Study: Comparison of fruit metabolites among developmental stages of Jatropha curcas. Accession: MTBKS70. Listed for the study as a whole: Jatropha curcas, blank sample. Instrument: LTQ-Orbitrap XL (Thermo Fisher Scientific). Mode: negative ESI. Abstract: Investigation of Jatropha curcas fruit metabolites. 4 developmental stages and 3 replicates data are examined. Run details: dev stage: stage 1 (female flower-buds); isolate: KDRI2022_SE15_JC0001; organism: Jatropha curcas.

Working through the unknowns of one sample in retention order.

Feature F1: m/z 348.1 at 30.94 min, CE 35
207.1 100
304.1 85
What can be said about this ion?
[M-H]- of C16H19N3O4S; a weak lead is Ampicillin, CC1(C)SC2C(NC(=O)C(N)c3ccccc3)C(=O)N2C1C(=O)O or something close to it. A better scan would help confirm this.
Possible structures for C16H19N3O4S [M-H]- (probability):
- Ampicillin, CC1(C)SC2C(NC(=O)C(N)c3ccccc3)C(=O)N2C1C(=O)O 0.54
- Penicillin T, CC1(C)SC2C(NC(=O)Cc3ccc(N)cc3)C(=O)N2C1C(=O)O 0.04
- not listed 0.42

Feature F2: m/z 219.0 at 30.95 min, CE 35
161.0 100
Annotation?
The ion is C8H5Cl2O3-. A better scan would help confirm this.

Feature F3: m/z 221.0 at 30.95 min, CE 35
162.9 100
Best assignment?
The ion is C8H5Cl2O3-. What was isolated is the M+2 isotope of that ion.

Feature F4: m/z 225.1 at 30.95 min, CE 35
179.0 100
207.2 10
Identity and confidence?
Tentative composition C7H13O8-. A better scan would help confirm this.

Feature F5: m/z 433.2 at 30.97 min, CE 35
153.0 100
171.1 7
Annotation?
Tentative composition C21H38O7P-. A better scan would help confirm this.

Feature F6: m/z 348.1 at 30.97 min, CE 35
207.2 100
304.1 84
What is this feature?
Tentative composition C16H18N3O4S-. A better scan would help confirm this.

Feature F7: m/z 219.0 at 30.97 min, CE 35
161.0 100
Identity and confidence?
The ion is C8H5Cl2O3-. A better scan would help confirm this.

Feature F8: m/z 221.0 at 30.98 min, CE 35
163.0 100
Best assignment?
The ion is C8H5Cl2O3-. What was isolated is the M+2 isotope of that ion.

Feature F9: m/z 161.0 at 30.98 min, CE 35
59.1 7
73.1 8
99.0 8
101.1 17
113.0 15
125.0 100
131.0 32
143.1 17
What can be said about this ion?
Tentative composition C6H3Cl2O-. Possibly formed in the source.

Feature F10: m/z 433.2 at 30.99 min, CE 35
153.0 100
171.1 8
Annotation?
Tentative composition C21H38O7P-. A better scan would help confirm this.

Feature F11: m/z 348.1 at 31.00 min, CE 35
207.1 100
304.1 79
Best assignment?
Tentative composition C16H18N3O4S-. A better scan would help confirm this.

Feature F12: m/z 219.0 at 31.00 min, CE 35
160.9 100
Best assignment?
The ion is C8H5Cl2O3-. A better scan would help confirm this.

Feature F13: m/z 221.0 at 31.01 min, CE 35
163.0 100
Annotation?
The ion is C8H5Cl2O3-. What was isolated is the M+2 isotope of that ion.

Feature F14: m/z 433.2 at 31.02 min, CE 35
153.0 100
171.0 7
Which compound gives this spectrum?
Tentative composition C21H38O7P-.

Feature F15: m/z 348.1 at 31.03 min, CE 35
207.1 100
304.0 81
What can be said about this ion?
[M-H]- of C16H19N3O4S; a weak lead is Ampicillin, CC1(C)SC2C(NC(=O)C(N)c3ccccc3)C(=O)N2C1C(=O)O or something close to it. A better scan would help confirm this.
Possible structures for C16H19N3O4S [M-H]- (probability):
- Ampicillin, CC1(C)SC2C(NC(=O)C(N)c3ccccc3)C(=O)N2C1C(=O)O 0.54
- Penicillin T, CC1(C)SC2C(NC(=O)Cc3ccc(N)cc3)C(=O)N2C1C(=O)O 0.04
- not listed 0.42

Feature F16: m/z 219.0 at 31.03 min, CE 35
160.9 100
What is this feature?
Tentative composition C8H5Cl2O3-. A better scan would help confirm this.

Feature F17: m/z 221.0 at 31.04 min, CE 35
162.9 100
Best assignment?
The ion is C8H5Cl2O3-. What was isolated is the M+2 isotope of that ion.

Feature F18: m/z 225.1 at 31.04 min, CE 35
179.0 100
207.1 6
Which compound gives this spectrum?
Tentative composition C7H13O8-. A better scan would help confirm this.

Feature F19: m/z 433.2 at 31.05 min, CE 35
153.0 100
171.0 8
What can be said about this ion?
Probably LPA 18:2, C21H39O7P, as [M-H]-.
